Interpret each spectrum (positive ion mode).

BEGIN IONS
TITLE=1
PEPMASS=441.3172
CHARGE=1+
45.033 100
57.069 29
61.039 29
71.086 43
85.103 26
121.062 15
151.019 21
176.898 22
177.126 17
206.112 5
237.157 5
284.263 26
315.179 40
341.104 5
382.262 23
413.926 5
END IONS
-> Best ion formula, uncertain: C25H45O6+. The call may need more than this one scan. Confidence 0.78. It comes off at 24.0 min. Collision energy 20.
Peaks:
- 315.179 = C16H27O6+
- 177.126 = C12H17O+
- 71.086 = C5H11+
- 57.069 = C4H9+
- 45.033 = C2H5O+

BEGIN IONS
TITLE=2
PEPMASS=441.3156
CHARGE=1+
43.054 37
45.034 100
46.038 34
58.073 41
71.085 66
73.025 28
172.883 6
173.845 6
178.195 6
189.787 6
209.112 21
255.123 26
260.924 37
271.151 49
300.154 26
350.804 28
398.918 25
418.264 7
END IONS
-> Small ions: 71.085 C5H11+, 43.054 C3H7+. It comes off at 24.0 min. Collision energy 20.

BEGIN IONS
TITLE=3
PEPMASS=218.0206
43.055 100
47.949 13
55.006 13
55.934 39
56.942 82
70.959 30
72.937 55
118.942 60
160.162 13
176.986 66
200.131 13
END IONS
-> Reads as inorganic or metal-containing ion. Confidence 0.65. It comes off at 24.0 min. Collision energy 20.

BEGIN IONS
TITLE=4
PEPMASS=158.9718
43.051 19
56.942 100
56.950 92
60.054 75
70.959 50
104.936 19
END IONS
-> Reads as inorganic or metal-containing ion. Confidence 0.65. It comes off at 24.0 min. Collision energy 20.

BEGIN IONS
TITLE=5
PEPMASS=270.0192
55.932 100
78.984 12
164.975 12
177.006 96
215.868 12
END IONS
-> Reads as inorganic or metal-containing ion. Confidence 0.65. It comes off at 24.0 min. Collision energy 20.

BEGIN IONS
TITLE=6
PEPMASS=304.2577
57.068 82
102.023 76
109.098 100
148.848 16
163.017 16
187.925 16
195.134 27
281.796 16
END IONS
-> Best ion formula, uncertain: C18H35NNaO+. Another ion of the same compound would help confirm this. Much of the strong signal is not assigned to this ion. It comes off at 24.0 min. Collision energy 20.

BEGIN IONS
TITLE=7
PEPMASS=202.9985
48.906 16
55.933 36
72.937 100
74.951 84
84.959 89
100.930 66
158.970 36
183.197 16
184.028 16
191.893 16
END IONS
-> Reads as inorganic or metal-containing ion. Confidence 0.65. It comes off at 24.0 min. Collision energy 20.

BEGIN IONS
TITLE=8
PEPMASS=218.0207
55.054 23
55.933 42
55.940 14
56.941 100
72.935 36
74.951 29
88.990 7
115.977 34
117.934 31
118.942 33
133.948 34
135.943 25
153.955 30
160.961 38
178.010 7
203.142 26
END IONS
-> Reads as inorganic or metal-containing ion. Confidence 0.65. It comes off at 24.1 min. Collision energy 20.

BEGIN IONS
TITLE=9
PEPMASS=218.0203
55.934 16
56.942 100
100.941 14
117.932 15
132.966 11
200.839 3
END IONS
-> Reads as inorganic or metal-containing ion. Confidence 0.65. It comes off at 24.1 min. Collision energy 20.

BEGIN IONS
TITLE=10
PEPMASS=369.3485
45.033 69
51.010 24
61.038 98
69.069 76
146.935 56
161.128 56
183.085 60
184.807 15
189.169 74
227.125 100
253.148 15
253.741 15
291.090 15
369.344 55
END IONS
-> Small ions: 161.128 C7H17N2O2+, 69.069 C5H9+, 45.033 C2H5O+. It comes off at 24.1 min. Collision energy 20.

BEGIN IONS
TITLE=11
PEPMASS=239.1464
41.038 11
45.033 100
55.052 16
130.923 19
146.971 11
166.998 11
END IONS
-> Ion C10H23O6+, likely [M+H]+ of C10H22O6; structure open. Likely class: Organooxygen compounds. A better scan would help confirm this. Confidence 0.90. It comes off at 24.1 min. Collision energy 20.
Possible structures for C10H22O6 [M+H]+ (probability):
- pentaethylene glycol, OCCOCCOCCOCCOCCO, p=0.26
- other, p=0.74
Peaks:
- 45.033 = C2H5O+
- 41.038 = C3H5+

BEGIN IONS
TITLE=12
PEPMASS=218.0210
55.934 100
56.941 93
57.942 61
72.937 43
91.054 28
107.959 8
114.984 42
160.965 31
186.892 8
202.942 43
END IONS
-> Reads as inorganic or metal-containing ion. Confidence 0.65. It comes off at 24.1 min. Collision energy 20.

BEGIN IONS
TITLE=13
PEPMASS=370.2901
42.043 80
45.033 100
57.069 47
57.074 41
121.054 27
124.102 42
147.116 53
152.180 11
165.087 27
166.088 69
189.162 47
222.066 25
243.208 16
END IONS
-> Best ion formula, uncertain: C21H40NO4+. A better scan would help confirm this. It comes off at 24.1 min. Collision energy 20.

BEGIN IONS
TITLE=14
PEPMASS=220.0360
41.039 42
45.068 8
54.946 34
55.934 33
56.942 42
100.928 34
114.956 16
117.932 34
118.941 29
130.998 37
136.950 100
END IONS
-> Reads as inorganic or metal-containing ion. Confidence 0.65. It comes off at 24.1 min. Collision energy 20.

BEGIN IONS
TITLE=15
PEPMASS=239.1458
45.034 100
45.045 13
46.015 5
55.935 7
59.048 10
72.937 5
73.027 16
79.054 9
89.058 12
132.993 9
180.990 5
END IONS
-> Ion C10H23O6+, likely [M+H]+ of C10H22O6; structure open. A better scan would help confirm this. Confidence 0.89. It comes off at 24.1 min. Collision energy 20.
Possible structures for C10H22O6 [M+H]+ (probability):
- pentaethylene glycol, OCCOCCOCCOCCOCCO, p=0.42
- other, p=0.58
Peaks:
- 89.058 = C4H9O2+
- 79.054 = C6H7+
- 73.027 = C3H5O2+
- 59.048 = C3H7O+
- 45.034 = C2H5O+

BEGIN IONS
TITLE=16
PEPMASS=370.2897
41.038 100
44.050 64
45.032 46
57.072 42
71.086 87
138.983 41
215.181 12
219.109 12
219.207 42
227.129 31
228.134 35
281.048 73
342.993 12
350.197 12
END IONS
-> Small ions: 44.050 C2H6N+, 41.038 C3H5+. It comes off at 24.1 min. Collision energy 20.

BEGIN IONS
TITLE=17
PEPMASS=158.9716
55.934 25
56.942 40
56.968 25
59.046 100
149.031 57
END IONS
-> Reads as inorganic or metal-containing ion. A better scan would help confirm this. Confidence 0.78. It comes off at 24.1 min. Collision energy 20.

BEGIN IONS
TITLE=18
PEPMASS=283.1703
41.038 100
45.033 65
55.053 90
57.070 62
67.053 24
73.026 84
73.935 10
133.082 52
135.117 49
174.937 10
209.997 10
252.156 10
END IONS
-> Small ions: 55.053 C4H7+, 45.033 C2H5O+, 41.038 C3H5+. It comes off at 24.1 min. Collision energy 20.

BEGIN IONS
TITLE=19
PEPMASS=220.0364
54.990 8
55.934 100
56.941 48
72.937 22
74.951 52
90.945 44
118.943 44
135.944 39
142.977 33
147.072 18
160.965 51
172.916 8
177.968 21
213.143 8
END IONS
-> Reads as inorganic or metal-containing ion. Confidence 0.65. It comes off at 24.1 min. Collision energy 20.

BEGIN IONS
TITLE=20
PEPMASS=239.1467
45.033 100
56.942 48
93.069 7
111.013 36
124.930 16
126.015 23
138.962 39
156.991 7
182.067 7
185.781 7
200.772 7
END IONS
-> Ion formula C10H23O6+; adduct and structure open. A better scan would help confirm this. Much of the strong signal is not assigned to this ion. It comes off at 24.1 min. Collision energy 20.

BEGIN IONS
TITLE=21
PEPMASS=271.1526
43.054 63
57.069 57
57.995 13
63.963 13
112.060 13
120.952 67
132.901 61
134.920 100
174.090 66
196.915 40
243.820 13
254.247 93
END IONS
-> Small ions: 57.069 C4H9+, 43.054 C3H7+. It comes off at 24.1 min. Collision energy 20.

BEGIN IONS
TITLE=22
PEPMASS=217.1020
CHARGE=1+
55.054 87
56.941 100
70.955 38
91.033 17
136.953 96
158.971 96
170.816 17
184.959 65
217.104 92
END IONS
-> Reads as inorganic or metal-containing ion. A better scan would help confirm this. Confidence 0.78. It comes off at 24.1 min. Collision energy 20.

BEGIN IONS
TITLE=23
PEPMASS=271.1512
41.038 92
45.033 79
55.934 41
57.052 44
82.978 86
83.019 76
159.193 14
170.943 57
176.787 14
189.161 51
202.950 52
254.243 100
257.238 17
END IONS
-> Small ions: 45.033 C2H5O+, 41.038 C3H5+. The spectrum may be mixed. It comes off at 24.1 min. Collision energy 20.

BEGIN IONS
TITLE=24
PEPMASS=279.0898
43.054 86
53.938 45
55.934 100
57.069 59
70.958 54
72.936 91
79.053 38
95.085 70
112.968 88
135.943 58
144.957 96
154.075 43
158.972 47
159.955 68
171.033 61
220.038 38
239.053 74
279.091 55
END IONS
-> Small ions: 95.085 C7H11+, 79.053 C6H7+, 43.054 C3H7+. It comes off at 24.1 min. Collision energy 20.

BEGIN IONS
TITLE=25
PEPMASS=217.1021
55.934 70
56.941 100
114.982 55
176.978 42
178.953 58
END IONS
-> Reads as inorganic or metal-containing ion. A better scan would help confirm this. Confidence 0.78. It comes off at 24.1 min. Collision energy 20.

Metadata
Organism or sample type: Homo sapiens
MS platform: Bruker TIMS tof MS
Sample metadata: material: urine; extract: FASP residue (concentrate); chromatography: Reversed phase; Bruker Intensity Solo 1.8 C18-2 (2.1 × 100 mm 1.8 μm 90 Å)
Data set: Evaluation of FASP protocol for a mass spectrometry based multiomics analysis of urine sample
